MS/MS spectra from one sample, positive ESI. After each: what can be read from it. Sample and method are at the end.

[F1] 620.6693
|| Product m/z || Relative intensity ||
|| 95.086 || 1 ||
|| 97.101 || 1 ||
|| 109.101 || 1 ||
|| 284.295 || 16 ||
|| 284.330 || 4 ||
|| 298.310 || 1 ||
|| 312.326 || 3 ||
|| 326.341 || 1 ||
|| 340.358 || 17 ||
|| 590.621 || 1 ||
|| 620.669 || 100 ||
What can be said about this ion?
Best ion formula, uncertain: C42H86NO+. Confidence 0.67. It comes off at 4162 s.
Assigned peaks: 284.295: C18H38NO+ | 284.330: C19H42N+ | 312.326: C20H42NO+ | 340.358: C22H46NO+ | 620.669: C42H86NO+ (precursor)
Structure candidates for C42H85NO [M+H]+, most likely first: N-icosyldocosanamide, CCCCCCCCCCCCCCCCCCCCCC(=O)NCCCCCCCCCCCCCCCCCCCC (30%) | N-docosylicosanamide, CCCCCCCCCCCCCCCCCCCCCCNC(=O)CCCCCCCCCCCCCCCCCCC (12%) | N-tetracosyloctadecanamide, CCCCCCCCCCCCCCCCCCCCCCCCNC(=O)CCCCCCCCCCCCCCCCC (6%) | other (52%)

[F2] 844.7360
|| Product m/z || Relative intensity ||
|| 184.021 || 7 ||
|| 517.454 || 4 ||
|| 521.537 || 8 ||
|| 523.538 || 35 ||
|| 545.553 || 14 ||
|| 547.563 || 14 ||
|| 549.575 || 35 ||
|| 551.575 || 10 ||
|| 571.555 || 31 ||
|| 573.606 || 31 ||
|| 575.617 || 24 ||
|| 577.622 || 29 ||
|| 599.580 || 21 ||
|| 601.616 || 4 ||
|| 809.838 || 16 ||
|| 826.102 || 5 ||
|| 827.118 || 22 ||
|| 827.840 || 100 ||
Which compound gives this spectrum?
Best ion formula, uncertain: C53H98NO6+. Some main peaks are unassigned, so the spectrum may be mixed. It comes off at 4164 s.

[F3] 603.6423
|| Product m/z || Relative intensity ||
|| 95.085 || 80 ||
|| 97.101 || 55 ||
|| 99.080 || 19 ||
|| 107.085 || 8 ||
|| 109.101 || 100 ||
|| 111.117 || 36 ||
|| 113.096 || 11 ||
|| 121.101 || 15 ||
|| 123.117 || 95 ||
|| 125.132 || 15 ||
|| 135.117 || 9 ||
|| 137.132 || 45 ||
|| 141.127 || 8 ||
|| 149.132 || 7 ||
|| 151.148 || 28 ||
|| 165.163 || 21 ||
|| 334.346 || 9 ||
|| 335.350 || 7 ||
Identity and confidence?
Best ion formula, uncertain: C42H83O+. Confidence 0.74. It comes off at 4171 s.
Assigned peaks: 95.085: C7H11+ | 97.101: C7H13+ | 99.080: C6H11O+ | 107.085: C8H11+ | 109.101: C8H13+ | 111.117: C8H15+ | 113.096: C7H13O+ | 121.101: C9H13+ | 123.117: C9H15+ | 125.132: C9H17+ | 135.117: C10H15+ | 137.132: C10H17+ | 141.127: C9H17O+ | 149.132: C11H17+ | 151.148: C11H19+ | 165.163: C12H21+

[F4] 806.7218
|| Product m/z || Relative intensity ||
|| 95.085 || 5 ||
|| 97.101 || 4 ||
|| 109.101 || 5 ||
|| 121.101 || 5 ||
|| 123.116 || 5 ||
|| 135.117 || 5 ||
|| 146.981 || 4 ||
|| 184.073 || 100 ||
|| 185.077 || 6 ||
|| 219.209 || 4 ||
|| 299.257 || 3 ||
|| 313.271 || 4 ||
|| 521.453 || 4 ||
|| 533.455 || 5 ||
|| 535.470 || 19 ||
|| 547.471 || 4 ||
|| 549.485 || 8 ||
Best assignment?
Fragments with one fitting formula: 123.116 C9H15+, 109.101 C8H13+, 95.085 C7H11+. It comes off at 4172 s.

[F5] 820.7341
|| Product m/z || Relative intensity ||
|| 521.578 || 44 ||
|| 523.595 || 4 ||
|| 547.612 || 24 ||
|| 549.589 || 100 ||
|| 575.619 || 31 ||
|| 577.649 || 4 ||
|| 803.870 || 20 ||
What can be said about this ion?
Best ion formula, uncertain: C51H98NO6+. This scan alone may not settle the call. It comes off at 4174 s.

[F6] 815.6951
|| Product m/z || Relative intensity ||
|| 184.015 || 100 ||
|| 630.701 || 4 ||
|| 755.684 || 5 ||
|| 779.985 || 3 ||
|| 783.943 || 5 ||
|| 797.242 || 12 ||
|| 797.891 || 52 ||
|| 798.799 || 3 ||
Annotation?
Best ion formula, uncertain: C47H96N2O6P+. This scan alone may not settle the call. Confidence 0.71. It comes off at 4175 s.
Assigned peaks: 184.015: C7H7NO3P+

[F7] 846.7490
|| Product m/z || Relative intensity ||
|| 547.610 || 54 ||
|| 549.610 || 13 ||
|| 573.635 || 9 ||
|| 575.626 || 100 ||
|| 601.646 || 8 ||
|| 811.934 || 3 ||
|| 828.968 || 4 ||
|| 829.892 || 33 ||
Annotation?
Best ion formula, uncertain: C53H100NO6+. This scan alone may not settle the call. It comes off at 4179 s.

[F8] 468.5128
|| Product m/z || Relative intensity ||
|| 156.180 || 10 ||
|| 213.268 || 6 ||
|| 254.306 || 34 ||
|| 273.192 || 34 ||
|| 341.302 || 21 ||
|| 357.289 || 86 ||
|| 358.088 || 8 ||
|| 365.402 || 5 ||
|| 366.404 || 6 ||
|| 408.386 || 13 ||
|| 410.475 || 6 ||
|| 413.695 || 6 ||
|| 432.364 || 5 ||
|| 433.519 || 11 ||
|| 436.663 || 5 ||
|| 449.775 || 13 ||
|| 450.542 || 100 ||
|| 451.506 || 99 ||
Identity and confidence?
Ion formula C31H66NO+; adduct and structure open. This scan alone may not settle the call. Some main peaks are unassigned, so the spectrum may be mixed. It comes off at 4194 s.

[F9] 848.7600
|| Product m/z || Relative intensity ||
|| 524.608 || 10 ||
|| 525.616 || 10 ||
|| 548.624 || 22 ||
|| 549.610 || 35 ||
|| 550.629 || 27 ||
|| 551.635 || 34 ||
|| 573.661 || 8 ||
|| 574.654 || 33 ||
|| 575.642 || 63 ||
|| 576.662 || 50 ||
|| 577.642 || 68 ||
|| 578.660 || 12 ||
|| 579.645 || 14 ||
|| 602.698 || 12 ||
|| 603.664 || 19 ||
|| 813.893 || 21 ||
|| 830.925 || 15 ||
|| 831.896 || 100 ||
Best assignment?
Best ion formula, uncertain: C53H100NO6+. The selected precursor is its M+2 isotope peak. It comes off at 4196 s.

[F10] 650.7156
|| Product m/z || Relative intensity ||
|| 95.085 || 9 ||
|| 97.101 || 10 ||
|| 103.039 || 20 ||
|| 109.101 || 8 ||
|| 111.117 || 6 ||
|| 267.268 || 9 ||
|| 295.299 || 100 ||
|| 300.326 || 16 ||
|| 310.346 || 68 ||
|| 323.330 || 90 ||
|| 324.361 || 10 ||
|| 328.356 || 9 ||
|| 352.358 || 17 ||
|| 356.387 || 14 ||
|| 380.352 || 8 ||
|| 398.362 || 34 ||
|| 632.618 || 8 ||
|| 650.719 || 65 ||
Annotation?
Fragments with one fitting formula: 111.117 C8H15+, 109.101 C8H13+, 103.039 C4H7O3+, 97.101 C7H13+, 95.085 C7H11+. Tentative formulas, best first: C44H92NO+, score 0.25. It comes off at 4200 s.

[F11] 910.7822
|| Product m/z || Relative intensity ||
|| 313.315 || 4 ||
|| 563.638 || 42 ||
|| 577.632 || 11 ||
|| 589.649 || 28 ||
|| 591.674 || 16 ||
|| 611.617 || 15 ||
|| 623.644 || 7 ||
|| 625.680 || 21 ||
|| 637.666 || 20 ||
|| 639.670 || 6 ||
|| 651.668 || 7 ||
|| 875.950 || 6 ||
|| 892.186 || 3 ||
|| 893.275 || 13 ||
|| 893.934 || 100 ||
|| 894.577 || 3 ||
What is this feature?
Best ion formula, uncertain: C58H104NO6+. It comes off at 4207 s.

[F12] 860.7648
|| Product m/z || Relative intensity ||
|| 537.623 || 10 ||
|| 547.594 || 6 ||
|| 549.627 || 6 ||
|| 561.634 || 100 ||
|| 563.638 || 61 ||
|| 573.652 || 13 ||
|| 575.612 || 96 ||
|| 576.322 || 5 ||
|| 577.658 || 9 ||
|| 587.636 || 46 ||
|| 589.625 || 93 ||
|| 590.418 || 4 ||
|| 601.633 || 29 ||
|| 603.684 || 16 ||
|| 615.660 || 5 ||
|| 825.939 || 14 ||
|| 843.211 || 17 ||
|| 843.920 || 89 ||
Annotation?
Ion formula C54H102NO6+; adduct and structure open. Likely class: Glycerolipids. This scan alone may not settle the call. Confidence 0.98. It comes off at 4210 s.
Assigned peaks: 561.634: C40H81+ | 575.612: C40H79O+ | 589.625: C41H81O+

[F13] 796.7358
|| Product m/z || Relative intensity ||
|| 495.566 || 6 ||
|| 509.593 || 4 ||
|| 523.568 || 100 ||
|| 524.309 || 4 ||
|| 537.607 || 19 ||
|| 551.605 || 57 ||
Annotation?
Ion formula C49H98NO6+; adduct and structure open. Likely class: Glycerolipids. This scan alone may not settle the call. Confidence 0.98. It comes off at 4216 s.

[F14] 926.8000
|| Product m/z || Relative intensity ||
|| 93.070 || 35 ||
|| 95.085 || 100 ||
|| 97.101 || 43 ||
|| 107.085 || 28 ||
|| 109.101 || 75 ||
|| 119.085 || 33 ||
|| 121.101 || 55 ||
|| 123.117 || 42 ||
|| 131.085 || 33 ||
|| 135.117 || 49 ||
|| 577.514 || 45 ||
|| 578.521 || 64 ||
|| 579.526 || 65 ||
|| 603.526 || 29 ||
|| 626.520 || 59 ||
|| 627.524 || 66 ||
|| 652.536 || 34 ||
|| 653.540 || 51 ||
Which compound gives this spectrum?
Best ion formula, uncertain: C59H106NO6+. The selected precursor is its M+2 isotope peak. Confidence 0.62. It comes off at 4217 s.

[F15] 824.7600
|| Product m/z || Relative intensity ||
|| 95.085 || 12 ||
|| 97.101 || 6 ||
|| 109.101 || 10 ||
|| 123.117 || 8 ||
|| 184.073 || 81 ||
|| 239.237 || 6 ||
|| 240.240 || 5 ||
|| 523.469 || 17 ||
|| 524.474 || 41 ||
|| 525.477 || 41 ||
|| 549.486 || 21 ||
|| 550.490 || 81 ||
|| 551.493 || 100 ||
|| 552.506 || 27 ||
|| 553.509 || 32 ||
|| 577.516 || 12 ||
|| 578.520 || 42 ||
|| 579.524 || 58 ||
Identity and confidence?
Fragments with one fitting formula: 123.117 C9H15+, 109.101 C8H13+, 97.101 C7H13+, 95.085 C7H11+. It comes off at 4219 s.

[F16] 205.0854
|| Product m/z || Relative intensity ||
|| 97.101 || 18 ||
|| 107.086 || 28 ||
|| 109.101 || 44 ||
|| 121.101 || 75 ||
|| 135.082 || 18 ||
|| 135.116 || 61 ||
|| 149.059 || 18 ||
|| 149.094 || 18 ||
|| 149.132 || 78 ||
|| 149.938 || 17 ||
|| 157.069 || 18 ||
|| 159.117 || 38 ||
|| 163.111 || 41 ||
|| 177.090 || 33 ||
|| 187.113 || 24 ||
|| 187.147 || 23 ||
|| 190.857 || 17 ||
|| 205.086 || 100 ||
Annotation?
Best ion formula, uncertain: C12H13O3+. This spectrum alone may not be enough to confirm it. It comes off at 4223 s.

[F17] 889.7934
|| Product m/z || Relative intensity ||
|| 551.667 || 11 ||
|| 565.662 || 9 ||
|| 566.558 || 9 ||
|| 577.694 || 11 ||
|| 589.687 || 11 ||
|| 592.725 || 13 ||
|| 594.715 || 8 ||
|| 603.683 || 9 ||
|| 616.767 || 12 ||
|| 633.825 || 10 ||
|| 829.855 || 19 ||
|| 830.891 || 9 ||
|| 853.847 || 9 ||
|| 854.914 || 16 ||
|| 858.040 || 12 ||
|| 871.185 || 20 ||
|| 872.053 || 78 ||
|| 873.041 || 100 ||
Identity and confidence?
Best ion formula, uncertain: C55H105N2O6+. Another ion of the same compound would help confirm this. It comes off at 4231 s.

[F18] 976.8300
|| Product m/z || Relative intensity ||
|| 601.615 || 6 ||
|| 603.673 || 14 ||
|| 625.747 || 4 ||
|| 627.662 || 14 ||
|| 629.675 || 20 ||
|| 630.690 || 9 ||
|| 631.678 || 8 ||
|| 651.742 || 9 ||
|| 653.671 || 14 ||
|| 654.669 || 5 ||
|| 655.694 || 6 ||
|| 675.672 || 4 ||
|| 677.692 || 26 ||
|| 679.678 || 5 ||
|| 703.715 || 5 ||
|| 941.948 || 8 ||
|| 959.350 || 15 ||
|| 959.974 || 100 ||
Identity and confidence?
Ion formula C63H110NO6+; adduct and structure open. Some main peaks are unassigned, so the spectrum may be mixed. It comes off at 4234 s.

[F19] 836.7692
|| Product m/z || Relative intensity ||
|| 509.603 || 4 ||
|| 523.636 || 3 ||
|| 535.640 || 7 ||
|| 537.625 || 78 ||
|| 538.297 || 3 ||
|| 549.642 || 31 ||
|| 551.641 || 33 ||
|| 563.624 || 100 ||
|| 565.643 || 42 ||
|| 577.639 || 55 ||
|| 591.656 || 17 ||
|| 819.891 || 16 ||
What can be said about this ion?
Ion formula C52H102NO6+; adduct and structure open. This scan alone may not settle the call. It comes off at 4241 s.

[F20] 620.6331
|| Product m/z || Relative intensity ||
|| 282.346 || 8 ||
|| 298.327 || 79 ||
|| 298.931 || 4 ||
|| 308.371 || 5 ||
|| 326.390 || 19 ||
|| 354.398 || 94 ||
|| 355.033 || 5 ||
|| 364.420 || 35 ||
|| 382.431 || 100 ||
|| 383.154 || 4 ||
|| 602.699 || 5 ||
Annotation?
Ion formula C41H82NO2+; adduct and structure open. This scan alone may not settle the call. Some main peaks are unassigned, so the spectrum may be mixed. It comes off at 4242 s.

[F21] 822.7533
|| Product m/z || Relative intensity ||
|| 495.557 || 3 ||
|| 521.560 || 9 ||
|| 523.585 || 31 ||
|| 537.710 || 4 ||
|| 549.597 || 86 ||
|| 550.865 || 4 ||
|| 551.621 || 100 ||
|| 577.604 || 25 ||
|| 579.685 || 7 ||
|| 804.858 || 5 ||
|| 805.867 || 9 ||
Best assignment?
Ion formula C51H100NO6+; adduct and structure open. This scan alone may not settle the call. It comes off at 4243 s.

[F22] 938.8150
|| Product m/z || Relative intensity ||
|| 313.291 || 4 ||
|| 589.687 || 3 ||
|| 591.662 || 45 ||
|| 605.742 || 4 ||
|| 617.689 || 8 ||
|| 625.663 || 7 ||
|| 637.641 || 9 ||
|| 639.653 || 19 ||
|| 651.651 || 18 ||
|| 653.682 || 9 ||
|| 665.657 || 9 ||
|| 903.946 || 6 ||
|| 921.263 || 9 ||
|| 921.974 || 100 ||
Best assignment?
Best ion formula, uncertain: C60H108NO6+. This scan alone may not settle the call. It comes off at 4248 s.

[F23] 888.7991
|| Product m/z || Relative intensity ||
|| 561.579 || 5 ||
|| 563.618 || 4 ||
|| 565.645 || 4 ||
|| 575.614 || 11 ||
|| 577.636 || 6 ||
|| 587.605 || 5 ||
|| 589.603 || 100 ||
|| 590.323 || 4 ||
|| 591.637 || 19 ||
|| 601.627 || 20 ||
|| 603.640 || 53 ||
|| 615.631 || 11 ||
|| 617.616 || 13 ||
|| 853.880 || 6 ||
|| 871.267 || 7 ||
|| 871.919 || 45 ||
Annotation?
Best ion formula, uncertain: C56H106NO6+. It comes off at 4252 s.

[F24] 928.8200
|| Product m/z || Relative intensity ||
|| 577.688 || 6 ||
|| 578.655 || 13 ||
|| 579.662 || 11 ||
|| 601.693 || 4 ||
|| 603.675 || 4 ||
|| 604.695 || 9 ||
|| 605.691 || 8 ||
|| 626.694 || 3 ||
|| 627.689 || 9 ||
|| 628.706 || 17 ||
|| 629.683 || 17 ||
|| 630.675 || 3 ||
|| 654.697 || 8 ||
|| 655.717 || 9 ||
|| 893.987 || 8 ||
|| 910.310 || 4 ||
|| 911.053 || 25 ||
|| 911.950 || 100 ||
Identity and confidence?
Best ion formula, uncertain: C59H108NO6+. The selected precursor is its M+2 isotope peak. It comes off at 4253 s.

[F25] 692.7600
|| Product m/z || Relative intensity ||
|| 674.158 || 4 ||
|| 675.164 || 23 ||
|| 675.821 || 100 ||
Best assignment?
Reads as inorganic or metal-containing ion. This scan alone may not settle the call. Confidence 0.72. It comes off at 4257 s.

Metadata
Organism or sample type: Homo sapiens
Instrument: LTQ Orbitrap Velos
Sample: time: 12 h; material: primary lung fibroblasts; method: lipidomics LC-MS/MS, HSST3 column, positive mode; treatment: icMERS-CoV infection
Study: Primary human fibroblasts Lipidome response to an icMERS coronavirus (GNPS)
